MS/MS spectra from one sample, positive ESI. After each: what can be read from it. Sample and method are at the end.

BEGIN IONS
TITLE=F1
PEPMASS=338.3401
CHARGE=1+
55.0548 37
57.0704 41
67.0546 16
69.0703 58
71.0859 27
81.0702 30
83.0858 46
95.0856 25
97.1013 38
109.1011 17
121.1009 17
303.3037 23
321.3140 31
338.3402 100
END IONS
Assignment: C22H44NO+; most likely C22H43NO as [M+H]+. No structure assigned. Likely class: Fatty Acyls. RT = 227 s

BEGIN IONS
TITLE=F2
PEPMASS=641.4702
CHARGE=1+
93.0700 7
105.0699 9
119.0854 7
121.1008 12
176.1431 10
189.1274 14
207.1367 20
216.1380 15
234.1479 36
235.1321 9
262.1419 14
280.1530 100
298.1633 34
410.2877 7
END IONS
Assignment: Tentative composition C35H65N2O8+. RT = 215 s

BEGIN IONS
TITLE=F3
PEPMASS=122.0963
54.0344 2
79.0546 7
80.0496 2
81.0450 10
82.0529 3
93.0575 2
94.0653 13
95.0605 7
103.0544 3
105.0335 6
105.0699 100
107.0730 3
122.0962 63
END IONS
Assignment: [M+H]+ of C8H11N; a weak lead is Phenethylamine, NCCc1ccccc1 or something close to it. RT = 234 s.
Structure candidates for C8H11N [M+H]+, most likely first: Phenethylamine, NCCc1ccccc1: 45%; other: 55%

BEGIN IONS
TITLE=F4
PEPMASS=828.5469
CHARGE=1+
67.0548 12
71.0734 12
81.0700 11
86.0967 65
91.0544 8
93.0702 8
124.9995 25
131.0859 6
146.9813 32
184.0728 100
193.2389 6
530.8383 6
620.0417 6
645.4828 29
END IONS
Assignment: Tentative composition C46H80NNaO8P+. RT = 214 s

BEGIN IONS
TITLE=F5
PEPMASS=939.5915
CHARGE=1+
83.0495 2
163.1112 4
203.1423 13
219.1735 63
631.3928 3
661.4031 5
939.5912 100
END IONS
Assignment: [M+Na]+ of C56H84O10; best candidate, uncertain: CC(C)(C)c1cc(CCC(=O)OCC(CO)(COC(=O)CCc2cc(C(C)(C)C)c(O)c(C(C)(C)C)c2)COC(=O)CCc2cc(C(C)(C)C)c(O)c(C(C)(C)C)c2)cc(C(C)(C)C)c1O. RT = 221 s.
Structure candidates for C56H84O10 [M+Na]+, most likely first: CC(C)(C)c1cc(CCC(=O)OCC(CO)(COC(=O)CCc2cc(C(C)(C)C)c(O)c(C(C)(C)C)c2)COC(=O)CCc2cc(C(C)(C)C)c(O)c(C(C)(C)C)c2)cc(C(C)(C)C)c1O: 68%; other: 32%

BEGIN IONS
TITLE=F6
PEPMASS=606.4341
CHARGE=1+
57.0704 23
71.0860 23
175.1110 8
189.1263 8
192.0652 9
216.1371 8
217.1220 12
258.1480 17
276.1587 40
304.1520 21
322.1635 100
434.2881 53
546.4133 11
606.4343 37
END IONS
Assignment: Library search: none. Formula candidates: C35H60NO7+ (score 0.81, explains 86%). Mass differences fit C2H4O2 to 546.4133. Fragments with one fitting formula: 71.0860 C5H11+, 57.0704 C4H9+. RT = 223 s

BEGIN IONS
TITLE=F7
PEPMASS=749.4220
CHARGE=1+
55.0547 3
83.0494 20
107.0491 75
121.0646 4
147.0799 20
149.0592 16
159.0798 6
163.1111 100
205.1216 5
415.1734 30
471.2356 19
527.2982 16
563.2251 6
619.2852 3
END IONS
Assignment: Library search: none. Formula candidates: C44H61O10+ (score 0.77, explains 97%). If right, neutral C44H60O10, [M+H]+. Fragments with one fitting formula: 107.0491 C7H7O+, 83.0494 C5H7O+. RT = 221 s

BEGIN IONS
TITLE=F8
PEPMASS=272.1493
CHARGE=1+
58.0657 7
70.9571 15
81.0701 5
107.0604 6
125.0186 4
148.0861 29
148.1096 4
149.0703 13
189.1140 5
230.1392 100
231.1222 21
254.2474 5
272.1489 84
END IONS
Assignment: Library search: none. Formula candidates: C14H18N5O+ (score 0.51, explains 66%); C13H22NO5+ (score 0.13, explains 55%). If right, neutral C14H17N5O, [M+H]+. Mass differences fit C2H2O to 230.1392. Fragments with one fitting formula: 148.0861 C8H10N3+, 107.0604 C6H7N2+, 58.0657 C3H8N+. RT = 225 s

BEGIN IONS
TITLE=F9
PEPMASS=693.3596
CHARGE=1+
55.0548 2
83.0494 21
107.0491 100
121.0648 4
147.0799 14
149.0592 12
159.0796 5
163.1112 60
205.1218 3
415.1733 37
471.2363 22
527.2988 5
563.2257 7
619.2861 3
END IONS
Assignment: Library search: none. Formula candidates: C40H53O10+ (score 0.79, explains 95%). If right, neutral C40H52O10, [M+H]+. Fragments with one fitting formula: 107.0491 C7H7O+, 83.0494 C5H7O+. RT = 222 s

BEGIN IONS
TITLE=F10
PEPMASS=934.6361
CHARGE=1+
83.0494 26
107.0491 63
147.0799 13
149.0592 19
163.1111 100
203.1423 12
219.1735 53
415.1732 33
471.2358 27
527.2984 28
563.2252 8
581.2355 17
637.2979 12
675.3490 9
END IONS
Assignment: [M+NH4]+ of C56H84O10, probably CC(C)(C)c1cc(CCC(=O)OCC(CO)(COC(=O)CCc2cc(C(C)(C)C)c(O)c(C(C)(C)C)c2)COC(=O)CCc2cc(C(C)(C)C)c(O)c(C(C)(C)C)c2)cc(C(C)(C)C)c1O. RT = 221 s.
Structure candidates for C56H84O10 [M+NH4]+, most likely first: CC(C)(C)c1cc(CCC(=O)OCC(CO)(COC(=O)CCc2cc(C(C)(C)C)c(O)c(C(C)(C)C)c2)COC(=O)CCc2cc(C(C)(C)C)c(O)c(C(C)(C)C)c2)cc(C(C)(C)C)c1O: 75%; other: 25%

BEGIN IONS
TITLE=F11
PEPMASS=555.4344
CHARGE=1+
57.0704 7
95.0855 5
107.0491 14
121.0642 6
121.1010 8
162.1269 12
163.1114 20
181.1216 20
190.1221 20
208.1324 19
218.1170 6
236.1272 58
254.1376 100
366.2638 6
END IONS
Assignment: Tentative composition C31H59N2O6+. RT = 216 s

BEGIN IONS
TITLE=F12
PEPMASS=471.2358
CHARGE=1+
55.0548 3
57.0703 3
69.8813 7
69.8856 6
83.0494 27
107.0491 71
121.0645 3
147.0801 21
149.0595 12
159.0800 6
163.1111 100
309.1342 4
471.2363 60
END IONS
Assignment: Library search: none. Formula candidates: C27H35O7+ (score 0.87, explains 87%). Fragments with one fitting formula: 107.0491 C7H7O+, 83.0494 C5H7O+. RT = 223 s

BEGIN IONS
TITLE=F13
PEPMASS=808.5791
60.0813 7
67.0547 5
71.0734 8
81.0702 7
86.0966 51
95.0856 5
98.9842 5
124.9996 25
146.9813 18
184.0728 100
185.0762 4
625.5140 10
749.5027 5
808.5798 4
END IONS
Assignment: Tentative composition C44H84NNaO8P+. Likely class: Glycerophospholipids. RT = 213 s

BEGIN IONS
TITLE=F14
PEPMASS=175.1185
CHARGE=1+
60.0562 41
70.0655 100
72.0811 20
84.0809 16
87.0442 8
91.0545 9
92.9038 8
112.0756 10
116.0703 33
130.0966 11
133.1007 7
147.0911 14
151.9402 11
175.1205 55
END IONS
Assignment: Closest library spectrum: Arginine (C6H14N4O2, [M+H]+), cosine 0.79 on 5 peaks; too weak to name it. Formula candidates: C6H15N4O2+ (score 0.54, explains 63%). If right, neutral C6H14N4O2, [M+H]+. Mass differences fit CH3NO to 130.0966. Fragments with one fitting formula: 116.0703 C5H10NO2+, 72.0811 C4H10N+, 70.0655 C4H8N+. RT = 213 s

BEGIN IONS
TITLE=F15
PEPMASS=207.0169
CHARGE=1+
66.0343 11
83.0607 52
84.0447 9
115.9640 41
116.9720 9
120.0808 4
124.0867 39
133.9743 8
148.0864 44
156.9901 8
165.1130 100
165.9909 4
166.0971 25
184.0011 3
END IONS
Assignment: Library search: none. Formula: undetermined. Fragments with one fitting formula: 84.0447 C4H6NO+, 83.0607 C4H7N2+, 66.0343 C4H4N+. RT = 217 s

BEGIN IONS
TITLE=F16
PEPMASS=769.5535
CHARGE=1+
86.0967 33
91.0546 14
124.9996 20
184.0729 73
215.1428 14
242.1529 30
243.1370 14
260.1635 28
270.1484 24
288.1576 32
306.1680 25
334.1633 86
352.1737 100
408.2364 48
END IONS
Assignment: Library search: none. Formula: undetermined. Fragments with one fitting formula: 91.0546 C7H7+, 86.0967 C5H12N+. RT = 228 s

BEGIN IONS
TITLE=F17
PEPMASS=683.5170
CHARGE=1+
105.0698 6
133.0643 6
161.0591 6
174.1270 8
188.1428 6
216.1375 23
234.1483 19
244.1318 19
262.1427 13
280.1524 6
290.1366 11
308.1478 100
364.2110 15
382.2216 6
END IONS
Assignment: Tentative composition C38H71N2O8+. RT = 228 s

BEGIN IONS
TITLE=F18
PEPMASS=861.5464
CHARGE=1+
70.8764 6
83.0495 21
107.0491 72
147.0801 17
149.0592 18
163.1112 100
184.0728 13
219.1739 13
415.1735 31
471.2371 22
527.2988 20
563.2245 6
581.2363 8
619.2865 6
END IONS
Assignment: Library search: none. Formula: undetermined. Fragments with one fitting formula: 107.0491 C7H7O+, 83.0495 C5H7O+. RT = 223 s

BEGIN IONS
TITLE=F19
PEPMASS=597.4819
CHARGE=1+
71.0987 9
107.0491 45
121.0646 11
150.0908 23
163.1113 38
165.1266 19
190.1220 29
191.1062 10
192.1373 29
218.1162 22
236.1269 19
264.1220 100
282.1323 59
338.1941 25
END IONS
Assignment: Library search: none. Formula candidates: C34H65N2O6+ (score 0.32, explains 80%). Fragments with one fitting formula: 121.0646 C8H9O+, 107.0491 C7H7O+. RT = 231 s

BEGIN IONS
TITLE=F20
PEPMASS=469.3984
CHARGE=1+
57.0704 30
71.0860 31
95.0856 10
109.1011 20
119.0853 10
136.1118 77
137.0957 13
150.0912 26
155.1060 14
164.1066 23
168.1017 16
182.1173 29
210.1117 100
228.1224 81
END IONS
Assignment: Tentative composition C27H53N2O4+. This ion alone may not settle the call. RT = 218 s

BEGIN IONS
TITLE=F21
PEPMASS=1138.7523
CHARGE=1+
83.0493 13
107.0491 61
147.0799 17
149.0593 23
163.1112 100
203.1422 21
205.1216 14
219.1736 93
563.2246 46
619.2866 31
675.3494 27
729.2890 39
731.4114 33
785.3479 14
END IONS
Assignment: Tentative composition C69H104NO12+. RT = 236 s.
Structure candidates for C69H100O12 [M+NH4]+, most likely first: CC(C)(C)c1cc(CCC(=O)OC(OC(=O)CCc2cc(C(C)(C)C)c(O)c(C(C)(C)C)c2)(OC(=O)CCc2cc(C(C)(C)C)c(O)c(C(C)(C)C)c2)OC(=O)CCc2cc(C(C)(C)C)c(O)c(C(C)(C)C)c2)cc(C(C)(C)C)c1O: 11%; CC(C)(C)c1cc(CCC(=O)OCC(COC(=O)CCc2cc(C(C)(C)C)c(O)c(C(C)(C)C)c2)(COC(=O)CCc2cc(C(C)(C)C)c(O)c(C(C)(C)C)c2)COC(=O)CCc2cc(C(C)(C)C)c(O)c(C(C)(C)C)c2)ccc1O: 9%; other: 80%

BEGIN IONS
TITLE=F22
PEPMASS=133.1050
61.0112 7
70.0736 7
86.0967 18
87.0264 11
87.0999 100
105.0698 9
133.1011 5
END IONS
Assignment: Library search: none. Formula: undetermined. Mass differences fit CH2O2 to 87.0999. RT = 234 s

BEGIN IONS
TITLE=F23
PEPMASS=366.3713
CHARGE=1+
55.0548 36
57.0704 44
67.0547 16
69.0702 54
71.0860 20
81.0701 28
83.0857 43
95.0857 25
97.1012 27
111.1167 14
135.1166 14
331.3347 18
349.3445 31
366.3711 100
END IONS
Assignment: C24H48NO+; most likely C24H47NO as [M+H]+. No structure assigned. RT = 223 s

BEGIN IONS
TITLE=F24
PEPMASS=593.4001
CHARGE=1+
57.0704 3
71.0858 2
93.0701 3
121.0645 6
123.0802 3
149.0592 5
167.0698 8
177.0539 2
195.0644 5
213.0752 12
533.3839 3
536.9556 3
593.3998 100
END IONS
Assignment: C32H58NaO8+; most likely C32H58O8 as [M+Na]+. No structure assigned. This ion alone may not settle the call. RT = 224 s

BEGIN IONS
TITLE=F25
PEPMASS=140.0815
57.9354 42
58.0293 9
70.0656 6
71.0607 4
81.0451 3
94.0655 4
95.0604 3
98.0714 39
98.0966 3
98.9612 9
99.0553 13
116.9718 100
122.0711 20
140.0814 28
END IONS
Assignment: C6H10N3O+; most likely C6H9N3O as [M+H]+. No structure assigned. RT = 233 s

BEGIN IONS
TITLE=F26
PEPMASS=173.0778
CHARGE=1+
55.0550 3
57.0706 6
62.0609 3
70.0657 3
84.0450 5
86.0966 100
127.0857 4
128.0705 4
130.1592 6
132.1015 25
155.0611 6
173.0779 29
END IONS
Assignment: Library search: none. Formula: undetermined. Fragments with one fitting formula: 57.0706 C4H9+. RT = 226 s

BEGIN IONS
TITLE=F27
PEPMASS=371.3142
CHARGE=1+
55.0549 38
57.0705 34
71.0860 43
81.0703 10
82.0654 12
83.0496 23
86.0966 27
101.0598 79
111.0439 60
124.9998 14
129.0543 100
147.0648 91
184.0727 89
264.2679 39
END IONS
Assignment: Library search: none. Formula: undetermined. Fragments with one fitting formula: 111.0439 C6H7O2+, 101.0598 C5H9O2+, 71.0860 C5H11+, 57.0705 C4H9+, 55.0549 C4H7+. RT = 217 s

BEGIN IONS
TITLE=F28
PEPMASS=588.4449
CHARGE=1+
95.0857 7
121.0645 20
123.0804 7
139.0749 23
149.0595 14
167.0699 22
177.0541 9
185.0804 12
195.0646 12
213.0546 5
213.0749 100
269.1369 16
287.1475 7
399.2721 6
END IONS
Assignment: C32H62NO8+; most likely C32H58O8 as [M+NH4]+. No structure assigned. Likely class: Carboxylic acids and derivatives. RT = 224 s.
Structure candidates for C32H58O8 [M+NH4]+, most likely first: tris(2-ethylhexyl) 2-acetyloxypropane-1,2,3-tricarboxylate, CCCCC(CC)COC(=O)CC(CC(=O)OCC(CC)CCCC)(OC(C)=O)C(=O)OCC(CC)CCCC: 27%; other: 73%

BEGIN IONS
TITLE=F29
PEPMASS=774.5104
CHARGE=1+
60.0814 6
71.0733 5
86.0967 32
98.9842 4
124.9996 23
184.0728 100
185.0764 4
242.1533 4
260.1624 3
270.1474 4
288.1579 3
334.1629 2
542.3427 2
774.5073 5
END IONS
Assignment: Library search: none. Formula: undetermined. Fragments with one fitting formula: 86.0967 C5H12N+, 60.0814 C3H10N+. RT = 229 s

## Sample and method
MS platform: Q Exactive Plus
Study design: A single octadecenamide standard was run for annotating compounds in a related mouse microbiome and diet dataset. There is no experimental comparison.
Preparation in this study: Standard at 10 uM in 100% LC-MS-grade methanol, run on a C8 column, Q Exactive Plus.
Dose: 10 uM
Material: octadecenamide
Run type: standard
Extract: 100% LC-MS-grade methanol
Method: C8 column, Q Exactive Plus
Title: Wildling Project Octadecenamide Standard
Tags: Microbiome, Diet
